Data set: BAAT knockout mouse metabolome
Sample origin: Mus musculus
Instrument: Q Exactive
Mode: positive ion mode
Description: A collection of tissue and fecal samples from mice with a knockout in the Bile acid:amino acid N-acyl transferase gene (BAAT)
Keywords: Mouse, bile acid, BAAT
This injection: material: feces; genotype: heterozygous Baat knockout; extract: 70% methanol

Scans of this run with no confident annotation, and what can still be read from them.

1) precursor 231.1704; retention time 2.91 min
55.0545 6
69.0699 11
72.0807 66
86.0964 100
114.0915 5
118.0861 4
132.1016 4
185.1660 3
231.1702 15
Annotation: [M+H]+ of C11H22N2O3; a weak lead is H-Ile-Val-OH, CCC(C)C(N)C(=O)NC(C(=O)O)C(C)C or something close to it. Likely class: Carboxylic acids and derivatives.
Annotated peaks: 55.0545 = C4H7+ loss of C7H16N2O3 | 69.0699 = C5H9+ loss of C6H14N2O3 | 72.0807 = C4H10N+ loss of C7H13NO3 | 86.0964 = C5H12N+ loss of C6H11NO3 | 114.0915 = C6H12NO+ loss of C5H11NO2 | 132.1016 = C6H14NO2+ loss of C5H9NO | 231.1702 = C11H23N2O3+ precursor
Ranked candidates for C11H22N2O3 [M+H]+: H-Ile-Val-OH, CCC(C)C(N)C(=O)NC(C(=O)O)C(C)C, p=0.51 | Leucylvaline, CC(C)CC(N)C(=O)NC(C(=O)O)C(C)C, p=0.06 | not listed, p=0.43

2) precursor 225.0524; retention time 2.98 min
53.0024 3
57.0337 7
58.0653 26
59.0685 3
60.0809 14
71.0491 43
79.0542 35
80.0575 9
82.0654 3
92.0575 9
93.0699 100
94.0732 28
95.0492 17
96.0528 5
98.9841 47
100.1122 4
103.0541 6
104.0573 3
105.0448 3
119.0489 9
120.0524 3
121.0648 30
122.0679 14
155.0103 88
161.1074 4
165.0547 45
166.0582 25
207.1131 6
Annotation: Ion formula probably C9H14KO4+. This ion alone may not settle the call.
Annotated peaks: 57.0337 = C3H5O+ loss of C6H9KO3 | 71.0491 = C4H7O+ loss of C5H7KO3 | 79.0542 = C6H7+ loss of C3H7KO4 | 93.0699 = C7H9+ loss of C2H5KO4 | 95.0492 = C6H7O+ loss of C3H7KO3 | 98.9841 = C2H4KO2+ loss of C7H10O2 | 103.0541 = C8H7+ loss of CH7KO4 | 119.0489 = C8H7O+ loss of CH7KO3 | 121.0648 = C8H9O+ loss of CH5KO3 | 155.0103 = C5H8KO3+ loss of C4H6O

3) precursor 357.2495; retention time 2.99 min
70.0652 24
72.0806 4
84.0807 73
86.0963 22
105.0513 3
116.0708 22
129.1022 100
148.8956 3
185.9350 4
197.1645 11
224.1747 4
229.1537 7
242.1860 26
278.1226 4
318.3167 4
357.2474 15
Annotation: [M+H]+ of C17H32N4O4; a weak lead is Lys-Leu-Pro, CC(C)CC(NC(=O)C(N)CCCCN)C(=O)N1CCCC1C(=O)O or something close to it. Likely class: Carboxylic acids and derivatives.
Annotated peaks: 70.0652 = C4H8N+ | 84.0807 = C5H10N+ | 86.0963 = C5H12N+ | 116.0708 = C5H10NO2+ | 129.1022 = C6H13N2O+ | 197.1645 = C11H21N2O+ loss of C6H12N2O3 | 224.1747 = C12H22N3O+ loss of C5H11NO3 | 229.1537 = C11H21N2O3+ loss of C6H12N2O | 242.1860 = C12H24N3O2+ loss of C5H9NO2 | 357.2474 = C17H33N4O4+ precursor
Ranked candidates for C17H32N4O4 [M+H]+: Lys-Leu-Pro, CC(C)CC(NC(=O)C(N)CCCCN)C(=O)N1CCCC1C(=O)O, p=0.22 | Lys-Ile-Pro, CCC(C)C(NC(=O)C(N)CCCCN)C(=O)N1CCCC1C(=O)O, p=0.15 | not listed, p=0.63

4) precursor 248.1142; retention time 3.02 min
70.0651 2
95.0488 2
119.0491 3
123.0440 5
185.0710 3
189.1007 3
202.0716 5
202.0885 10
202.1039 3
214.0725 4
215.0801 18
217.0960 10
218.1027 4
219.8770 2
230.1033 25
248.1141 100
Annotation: C11H14N5O2+; most likely C11H13N5O2 as [M+H]+. No structure assigned.
Annotated peaks: 70.0651 = C4H8N+ loss of C7H6N4O2 | 95.0488 = C6H7O+ loss of C5H7N5O | 119.0491 = C8H7O+ loss of C3H7N5O | 123.0440 = C7H7O2+ loss of C4H7N5 | 189.1007 = C9H11N5+• | 202.0716 = C9H8N5O+ loss of C2H6O | 214.0725 = C10H8N5O+ loss of CH6O | 215.0801 = C10H9N5O+• | 217.0960 = C10H11N5O+• | 218.1027 = C10H12N5O+ loss of CH2O | 230.1033 = C11H12N5O+ loss of H2O | 248.1141 = C11H14N5O2+ precursor
Ranked candidates for C11H13N5O2 [M+H]+: CC(CO)c1cn2c3nc[nH]c3c(=O)n(C)c2n1 (in silico), p=0.17 | not listed, p=0.83

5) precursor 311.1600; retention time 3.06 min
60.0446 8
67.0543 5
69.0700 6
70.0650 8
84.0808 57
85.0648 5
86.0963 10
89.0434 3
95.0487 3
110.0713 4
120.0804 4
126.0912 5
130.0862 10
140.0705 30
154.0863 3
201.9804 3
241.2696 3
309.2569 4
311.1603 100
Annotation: C15H23N2O5+; most likely C15H22N2O5 as [M+H]+. No structure assigned. Likely class: Carboxylic acids and derivatives.
Annotated peaks: 60.0446 = C2H6NO+ | 67.0543 = C5H7+ | 69.0700 = C5H9+ | 70.0650 = C4H8N+ | 84.0808 = C5H10N+ | 85.0648 = C5H9O+ | 86.0963 = C5H12N+ | 95.0487 = C6H7O+ | 120.0804 = C8H10N+ loss of C7H13NO5 | 126.0912 = C7H12NO+ loss of C8H11NO4 | 130.0862 = C6H12NO2+ loss of C9H11NO3 | 140.0705 = C7H10NO2+ loss of C8H13NO3 | 154.0863 = C8H12NO2+ loss of C7H11NO3 | 311.1603 = C15H23N2O5+ precursor

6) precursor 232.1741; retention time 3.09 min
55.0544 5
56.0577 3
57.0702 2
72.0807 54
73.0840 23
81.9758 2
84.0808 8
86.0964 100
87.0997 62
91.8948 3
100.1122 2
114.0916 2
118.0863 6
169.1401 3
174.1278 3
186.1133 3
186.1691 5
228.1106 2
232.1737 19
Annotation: [M+H]+ of C11H22N2O3; a weak lead is ValylIsoleucine, CCC(C)C(NC(=O)C(N)C(C)C)C(=O)O or something close to it. Likely class: Carboxylic acids and derivatives. What was isolated is the M+1 isotope of that ion.

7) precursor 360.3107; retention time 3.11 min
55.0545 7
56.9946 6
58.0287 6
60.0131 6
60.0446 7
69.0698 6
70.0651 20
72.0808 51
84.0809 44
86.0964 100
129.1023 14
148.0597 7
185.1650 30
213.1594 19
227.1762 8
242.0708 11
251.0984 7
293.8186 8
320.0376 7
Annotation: Ion formula probably C20H42NO4+.
Annotated peaks: 55.0545 = C4H7+ | 58.0287 = C2H4NO+ | 60.0446 = C2H6NO+ | 69.0698 = C5H9+ | 70.0651 = C4H8N+ | 72.0808 = C4H10N+ | 84.0809 = C5H10N+ | 86.0964 = C5H12N+ | 148.0597 = C5H10NO4+

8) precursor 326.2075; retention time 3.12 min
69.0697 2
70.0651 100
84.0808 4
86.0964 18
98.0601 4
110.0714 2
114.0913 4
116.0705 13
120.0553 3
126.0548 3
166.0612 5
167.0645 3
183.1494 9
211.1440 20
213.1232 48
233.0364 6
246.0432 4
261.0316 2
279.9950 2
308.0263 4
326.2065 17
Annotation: [M+H]+ of C16H27N3O4; a weak lead is Ile-Pro-Pro, CCC(C)C(N)C(=O)N1CCCC1C(=O)N1CCCC1C(=O)O or something close to it. Likely class: Polypeptides.
Annotated peaks: 70.0651 = C4H8N+ | 86.0964 = C5H12N+ | 98.0601 = C5H8NO+ | 116.0705 = C5H10NO2+ | 166.0612 = C7H8N3O2+ loss of C9H20O2 | 183.1494 = C10H19N2O+ loss of C6H9NO3 | 211.1440 = C11H19N2O2+ loss of C5H9NO2 | 213.1232 = C10H17N2O3+ loss of C6H11NO | 326.2065 = C16H28N3O4+ precursor
Ranked candidates for C16H27N3O4 [M+H]+: Ile-Pro-Pro, CCC(C)C(N)C(=O)N1CCCC1C(=O)N1CCCC1C(=O)O, p=0.56 | Leu-Pro-Pro, CC(C)CC(N)C(=O)N1CCCC1C(=O)N1CCCC1C(=O)O, p=0.13 | not listed, p=0.31
